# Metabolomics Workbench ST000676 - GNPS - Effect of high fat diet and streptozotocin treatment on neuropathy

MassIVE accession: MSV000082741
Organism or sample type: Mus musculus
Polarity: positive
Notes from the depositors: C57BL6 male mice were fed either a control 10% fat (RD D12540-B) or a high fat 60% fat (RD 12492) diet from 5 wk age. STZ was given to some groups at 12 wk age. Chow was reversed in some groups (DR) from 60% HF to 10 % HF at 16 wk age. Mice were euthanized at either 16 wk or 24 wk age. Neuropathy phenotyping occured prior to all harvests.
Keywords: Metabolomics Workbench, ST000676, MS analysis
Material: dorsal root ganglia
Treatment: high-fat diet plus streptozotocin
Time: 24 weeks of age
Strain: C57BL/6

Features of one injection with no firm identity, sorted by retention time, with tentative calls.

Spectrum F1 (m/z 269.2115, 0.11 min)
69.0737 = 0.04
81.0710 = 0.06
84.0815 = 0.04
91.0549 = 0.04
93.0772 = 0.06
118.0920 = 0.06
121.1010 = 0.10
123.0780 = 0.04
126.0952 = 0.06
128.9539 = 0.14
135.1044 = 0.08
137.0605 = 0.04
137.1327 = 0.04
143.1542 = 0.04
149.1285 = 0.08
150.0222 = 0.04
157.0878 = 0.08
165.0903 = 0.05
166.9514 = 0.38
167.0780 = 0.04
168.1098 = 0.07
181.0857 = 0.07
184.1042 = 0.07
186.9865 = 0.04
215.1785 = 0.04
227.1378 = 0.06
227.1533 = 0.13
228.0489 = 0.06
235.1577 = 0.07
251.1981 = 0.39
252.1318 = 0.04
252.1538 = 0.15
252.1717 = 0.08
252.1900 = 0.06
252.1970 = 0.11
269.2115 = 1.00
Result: By mass alone: 137.1327 C10H17+, 121.1010 C9H13+, 81.0710 C6H9+.

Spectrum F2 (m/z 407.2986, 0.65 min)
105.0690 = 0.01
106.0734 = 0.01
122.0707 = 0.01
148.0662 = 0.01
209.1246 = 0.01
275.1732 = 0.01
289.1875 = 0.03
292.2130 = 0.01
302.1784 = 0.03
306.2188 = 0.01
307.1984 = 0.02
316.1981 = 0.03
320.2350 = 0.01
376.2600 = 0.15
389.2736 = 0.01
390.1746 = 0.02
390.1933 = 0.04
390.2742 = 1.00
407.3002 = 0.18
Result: Mass differences fit NH3 to 390.2742. C22H39N4O3+; most likely C22H35N3O3 as [M+NH4]+. No structure assigned. (p = 0.75)

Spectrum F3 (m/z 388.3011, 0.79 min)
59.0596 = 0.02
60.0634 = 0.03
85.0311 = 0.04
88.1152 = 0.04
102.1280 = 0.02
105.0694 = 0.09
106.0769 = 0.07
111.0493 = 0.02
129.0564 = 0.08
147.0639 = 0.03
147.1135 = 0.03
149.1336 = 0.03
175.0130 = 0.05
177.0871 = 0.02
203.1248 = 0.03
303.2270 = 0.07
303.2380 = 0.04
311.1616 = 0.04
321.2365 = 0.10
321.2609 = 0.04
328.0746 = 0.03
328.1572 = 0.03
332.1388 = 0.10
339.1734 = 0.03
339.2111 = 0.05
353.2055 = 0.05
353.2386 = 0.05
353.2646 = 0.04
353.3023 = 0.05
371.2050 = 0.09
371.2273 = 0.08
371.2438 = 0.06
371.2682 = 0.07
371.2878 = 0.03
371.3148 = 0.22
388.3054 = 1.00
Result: Mass differences fit H2O + NH3 to 353.2646. By mass alone: 149.1336 C11H17+, 105.0694 C8H9+, 102.1280 C6H16N+, 59.0596 C2H7N2+.

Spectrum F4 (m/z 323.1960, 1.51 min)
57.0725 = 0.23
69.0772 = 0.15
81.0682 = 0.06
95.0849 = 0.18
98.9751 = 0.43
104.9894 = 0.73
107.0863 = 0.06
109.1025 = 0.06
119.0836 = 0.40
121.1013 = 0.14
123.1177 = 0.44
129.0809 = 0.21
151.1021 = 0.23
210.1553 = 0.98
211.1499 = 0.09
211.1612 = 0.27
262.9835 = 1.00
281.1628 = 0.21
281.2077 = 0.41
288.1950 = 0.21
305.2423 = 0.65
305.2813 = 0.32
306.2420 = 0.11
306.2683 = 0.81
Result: By mass alone: 123.1177 C9H15+, 121.1013 C9H13+, 107.0863 C8H11+, 95.0849 C7H11+.

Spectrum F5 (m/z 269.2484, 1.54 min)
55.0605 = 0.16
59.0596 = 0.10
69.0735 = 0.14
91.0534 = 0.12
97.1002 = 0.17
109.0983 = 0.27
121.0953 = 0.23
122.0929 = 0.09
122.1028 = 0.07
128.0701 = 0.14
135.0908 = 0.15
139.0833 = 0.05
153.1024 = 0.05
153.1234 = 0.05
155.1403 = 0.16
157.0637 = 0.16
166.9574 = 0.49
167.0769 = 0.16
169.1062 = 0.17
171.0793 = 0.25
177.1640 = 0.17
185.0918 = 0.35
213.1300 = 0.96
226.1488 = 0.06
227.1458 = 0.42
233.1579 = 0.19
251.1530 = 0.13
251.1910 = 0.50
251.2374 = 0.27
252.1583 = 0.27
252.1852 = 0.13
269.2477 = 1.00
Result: Mass differences fit H2O to 251.2374. Best ion formula, uncertain: C17H33O2+. A better scan would help confirm this.

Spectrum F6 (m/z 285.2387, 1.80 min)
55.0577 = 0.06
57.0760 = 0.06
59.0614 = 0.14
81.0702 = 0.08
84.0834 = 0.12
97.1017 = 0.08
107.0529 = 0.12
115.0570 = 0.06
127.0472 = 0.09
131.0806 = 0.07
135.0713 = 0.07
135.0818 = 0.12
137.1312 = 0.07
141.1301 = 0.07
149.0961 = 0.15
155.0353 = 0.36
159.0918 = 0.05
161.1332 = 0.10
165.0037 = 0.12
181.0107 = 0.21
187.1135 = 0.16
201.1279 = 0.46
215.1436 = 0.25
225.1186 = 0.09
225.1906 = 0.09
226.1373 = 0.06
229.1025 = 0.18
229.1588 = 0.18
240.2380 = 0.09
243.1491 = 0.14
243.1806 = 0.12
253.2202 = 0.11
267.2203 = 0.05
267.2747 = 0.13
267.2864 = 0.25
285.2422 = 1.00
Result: By mass alone: 81.0702 C6H9+, 59.0614 C2H7N2+.

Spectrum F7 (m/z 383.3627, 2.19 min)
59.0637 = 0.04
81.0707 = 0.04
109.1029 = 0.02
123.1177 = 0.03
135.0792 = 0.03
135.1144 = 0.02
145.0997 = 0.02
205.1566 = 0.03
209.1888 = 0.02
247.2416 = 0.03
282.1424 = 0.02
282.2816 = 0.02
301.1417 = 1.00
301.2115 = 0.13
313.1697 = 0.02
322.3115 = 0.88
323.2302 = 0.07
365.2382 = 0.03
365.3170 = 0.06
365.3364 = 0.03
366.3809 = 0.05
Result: Best ion formula, uncertain: C23H47N2O2+.

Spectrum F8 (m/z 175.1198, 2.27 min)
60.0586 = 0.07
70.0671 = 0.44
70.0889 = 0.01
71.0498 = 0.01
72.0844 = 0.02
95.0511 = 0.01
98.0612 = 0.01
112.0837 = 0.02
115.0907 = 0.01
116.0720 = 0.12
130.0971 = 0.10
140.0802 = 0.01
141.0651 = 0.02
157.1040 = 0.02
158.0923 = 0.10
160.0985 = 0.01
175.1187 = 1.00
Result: Best ion formula, uncertain: C6H15N4O2+. A better scan would help confirm this.
